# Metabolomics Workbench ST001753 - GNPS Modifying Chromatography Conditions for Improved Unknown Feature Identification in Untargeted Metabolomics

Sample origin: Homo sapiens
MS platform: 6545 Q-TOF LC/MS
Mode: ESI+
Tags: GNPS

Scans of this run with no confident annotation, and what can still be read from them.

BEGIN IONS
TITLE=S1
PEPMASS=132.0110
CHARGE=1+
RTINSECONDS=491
41.0389 15
42.0345 35
43.0546 10
44.0497 21
58.9955 288 C2H3S+
60.0447 14
60.9860 18
62.9816 16
67.9350 160
74.0585 14
76.0650 10
77.0383 46
86.0060 999 C3H4NS+
86.0969 61
86.9890 13
88.0131 20
90.9769 12
95.9405 17
104.0501 35
105.0698 15
115.0538 26
117.0568 38
132.0108 12 C4H6NO2S+ (precursor)
END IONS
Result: Likely formula C4H5NO2S ([M+H]+, ion C4H6NO2S+).

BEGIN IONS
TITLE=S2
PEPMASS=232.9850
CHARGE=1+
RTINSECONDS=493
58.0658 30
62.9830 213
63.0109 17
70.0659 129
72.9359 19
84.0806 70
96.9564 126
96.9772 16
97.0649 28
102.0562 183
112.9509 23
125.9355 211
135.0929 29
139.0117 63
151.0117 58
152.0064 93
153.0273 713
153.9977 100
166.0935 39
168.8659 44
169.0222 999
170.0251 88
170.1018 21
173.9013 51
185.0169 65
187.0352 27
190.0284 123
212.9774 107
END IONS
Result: Neutral losses: HF to 212.9774, SO3 to 153.0273.

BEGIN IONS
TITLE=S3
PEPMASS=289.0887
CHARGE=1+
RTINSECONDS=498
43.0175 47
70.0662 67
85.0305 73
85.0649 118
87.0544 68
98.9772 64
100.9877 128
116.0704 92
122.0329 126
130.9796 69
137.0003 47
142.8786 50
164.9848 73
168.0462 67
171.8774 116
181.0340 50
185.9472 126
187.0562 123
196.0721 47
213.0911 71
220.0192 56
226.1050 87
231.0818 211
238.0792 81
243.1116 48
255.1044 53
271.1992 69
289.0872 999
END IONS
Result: Small ions: 116.0704 C5H10NO2+, 87.0544 C3H7N2O+, 85.0649 C5H9O+, 43.0175 C2H3O+.

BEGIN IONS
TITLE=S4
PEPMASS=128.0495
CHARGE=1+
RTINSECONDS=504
41.0394 14
43.0181 30
43.0297 15
43.0542 17
51.0234 116 C4H3+
54.9457 13
55.0547 89
55.9456 18
56.0487 10
57.9349 51
58.0642 19
58.9429 21
67.0405 15
68.0494 12
71.0493 15
72.0790 16
75.0232 160
77.0389 608
78.0332 11
82.0653 68
84.0817 14
98.9595 14
99.0225 12
100.0764 14
101.0387 999 C8H5+
102.0333 161 C7H4N+
110.0960 17
128.0494 553 C9H6N+ (precursor)
END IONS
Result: Likely formula C9H5N ([M+H]+, ion C9H6N+).
Candidates for C9H5N [M+H]+, with the chance of each: 2,4-diethynylpyridine, C#Cc1ccnc(C#C)c1 0.07; 3,4-diethynylpyridine, C#Cc1ccncc1C#C 0.03; none of these 0.90

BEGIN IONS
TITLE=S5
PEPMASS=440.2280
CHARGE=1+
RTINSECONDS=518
46.0649 12
58.0655 999 C3H8N+
59.0687 11
70.0647 11
107.0484 27
201.1254 54
246.1832 91
264.1928 32
422.2156 405 C22H32NO7+
423.2180 45
440.2270 437 C22H34NO8+ (precursor)
END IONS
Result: [M+H]+ of C22H33NO8; a weak lead is CN(C)CC(c1ccc(OC2OC(C(=O)O)C(O)C(O)C2O)cc1)C1(O)CCCCC1 or something close to it.
Candidates for C22H33NO8 [M+H]+, with the chance of each: CN(C)CC(c1ccc(OC2OC(C(=O)O)C(O)C(O)C2O)cc1)C1(O)CCCCC1 0.68; none of these 0.32

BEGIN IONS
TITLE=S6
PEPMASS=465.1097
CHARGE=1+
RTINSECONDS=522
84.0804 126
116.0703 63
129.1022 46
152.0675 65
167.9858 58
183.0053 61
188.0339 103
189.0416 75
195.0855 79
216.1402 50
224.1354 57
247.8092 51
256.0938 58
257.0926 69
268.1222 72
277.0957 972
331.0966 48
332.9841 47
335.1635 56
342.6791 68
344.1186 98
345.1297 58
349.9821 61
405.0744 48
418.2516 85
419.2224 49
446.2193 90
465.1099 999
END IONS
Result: Small ions: 116.0703 C5H10NO2+, 84.0804 C5H10N+.

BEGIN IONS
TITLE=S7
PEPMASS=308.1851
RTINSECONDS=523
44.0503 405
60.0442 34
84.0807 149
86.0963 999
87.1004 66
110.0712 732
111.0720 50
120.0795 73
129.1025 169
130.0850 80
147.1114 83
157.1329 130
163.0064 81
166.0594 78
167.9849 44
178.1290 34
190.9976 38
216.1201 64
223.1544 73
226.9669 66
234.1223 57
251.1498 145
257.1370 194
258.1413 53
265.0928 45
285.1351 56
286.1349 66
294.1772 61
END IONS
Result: Small ions: 129.1025 C6H13N2O+, 86.0963 C5H12N+, 84.0807 C5H10N+. Commonly read as 86.0963 (leucine or isoleucine immonium), though other structures fit.

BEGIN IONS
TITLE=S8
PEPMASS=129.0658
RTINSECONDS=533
41.0395 12
51.9403 11
52.9480 26
55.9351 63
56.0497 168 C3H6N+
56.9414 44
56.9650 38
59.9304 21
66.0337 22
68.9429 13
72.9370 56
83.0099 19
83.0605 999 C4H7N2+
84.0444 117 C4H6NO+
84.0804 21
91.0541 15
96.9368 23
129.0656 17 C5H9N2O2+ (precursor)
END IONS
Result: Tentatively 2-Amino-4-cyanobutanoic acid, N#CCCC(N)C(=O)O (C5H8N2O2, [M+H]+). Likely class: Carboxylic acids and derivatives.
Candidates for C5H8N2O2 [M+H]+, with the chance of each: 2-Amino-4-cyanobutanoic acid, N#CCCC(N)C(=O)O 0.60; none of these 0.40
